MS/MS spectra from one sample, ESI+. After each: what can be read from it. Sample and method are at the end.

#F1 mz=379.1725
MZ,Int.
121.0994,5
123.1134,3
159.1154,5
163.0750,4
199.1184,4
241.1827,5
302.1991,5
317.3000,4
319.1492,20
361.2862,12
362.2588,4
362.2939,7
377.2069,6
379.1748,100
No confident match or formula. Elutes at 4.5 min.

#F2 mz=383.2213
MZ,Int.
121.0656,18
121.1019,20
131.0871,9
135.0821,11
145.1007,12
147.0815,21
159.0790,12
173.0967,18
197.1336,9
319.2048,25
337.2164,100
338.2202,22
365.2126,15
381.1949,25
Likely formula C24H30O4 ([M+H]+, ion C24H31O4+). (p = 0.72). Elutes at 4.5 min.
Peaks: 365.2126 = C24H29O3+; 337.2164 = C23H29O2+; 319.2048 = C23H27O+; 173.0967 = C12H13O+; 145.1007 = C11H13+; 121.1019 = C9H13+
Possible structures for C24H30O4 [M+H]+ (probability): 3,12-Dioxochola-1,4,9(11)-trien-24-oic Acid, CC(CCC(=O)O)C1CCC2C3CCC4=CC(=O)C=CC4(C)C3=CC(=O)C12C: 29%; none of these: 71%

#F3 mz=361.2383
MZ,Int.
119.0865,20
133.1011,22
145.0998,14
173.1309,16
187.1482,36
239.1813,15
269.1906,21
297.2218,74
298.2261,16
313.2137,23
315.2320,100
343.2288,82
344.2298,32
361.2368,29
The ion is C22H33O4+. A better scan would help confirm this. (p = 0.98). Elutes at 4.5 min.
Peaks: 361.2368 = C22H33O4+ precursor; 315.2320 = C21H31O2+; 313.2137 = C21H29O2+; 297.2218 = C21H29O+; 269.1906 = C19H25O+; 187.1482 = C14H19+; 133.1011 = C10H13+

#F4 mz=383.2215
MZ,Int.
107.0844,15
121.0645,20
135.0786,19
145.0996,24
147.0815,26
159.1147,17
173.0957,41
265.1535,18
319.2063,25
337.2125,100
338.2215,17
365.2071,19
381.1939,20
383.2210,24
The ion is C24H31O4+. A better scan would help confirm this. Elutes at 4.5 min.

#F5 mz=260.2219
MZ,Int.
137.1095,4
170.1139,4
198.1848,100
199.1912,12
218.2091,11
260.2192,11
Likely formula C14H29NO3 ([M+H]+, ion C14H30NO3+). A better scan would help confirm this. (p = 0.77). Elutes at 4.6 min.
Peaks: 260.2192 = C14H30NO3+ precursor; 198.1848 = C12H24NO+
Possible structures for C14H29NO3 [M+H]+ (probability): N-[2-(2-hydroxyethoxy)ethyl]decanamide, CCCCCCCCCC(=O)NCCOCCO: 14%; N-[2-(2-hydroxyethoxy)ethyl]-N-octylacetamide, CCCCCCCCN(CCOCCO)C(C)=O: 5%; N-[3-(2-hydroxyethoxy)propyl]nonanamide, CCCCCCCCC(=O)NCCCOCCO: 4%; none of these: 77%

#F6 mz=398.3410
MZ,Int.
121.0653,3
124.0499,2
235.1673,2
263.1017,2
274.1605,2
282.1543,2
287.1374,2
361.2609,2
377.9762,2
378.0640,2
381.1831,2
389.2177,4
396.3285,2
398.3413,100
The ion is C27H44NO+. A better scan would help confirm this. Elutes at 4.6 min.

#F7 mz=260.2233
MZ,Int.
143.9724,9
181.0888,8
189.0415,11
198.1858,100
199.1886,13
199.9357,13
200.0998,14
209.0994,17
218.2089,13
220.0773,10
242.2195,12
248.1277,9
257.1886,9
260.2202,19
Tentative composition C14H30NO3+. A better scan would help confirm this. Elutes at 4.6 min.

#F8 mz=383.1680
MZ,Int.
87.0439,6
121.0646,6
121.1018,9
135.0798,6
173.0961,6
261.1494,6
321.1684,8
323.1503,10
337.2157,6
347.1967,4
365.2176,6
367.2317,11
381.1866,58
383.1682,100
Tentative composition C17H28NaO8+. Elutes at 4.6 min.

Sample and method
Species: Homo sapiens
MS platform: maXis impact HD
Study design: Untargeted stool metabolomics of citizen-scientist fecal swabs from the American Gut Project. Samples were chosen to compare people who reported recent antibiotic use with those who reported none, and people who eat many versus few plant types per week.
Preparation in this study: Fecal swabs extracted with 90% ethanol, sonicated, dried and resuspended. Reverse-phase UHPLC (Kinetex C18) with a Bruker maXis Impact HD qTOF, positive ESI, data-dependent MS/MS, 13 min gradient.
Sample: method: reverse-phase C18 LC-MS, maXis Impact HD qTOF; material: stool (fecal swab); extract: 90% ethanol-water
Dataset: American Gut Phase 1 - Metabolomics
Accession: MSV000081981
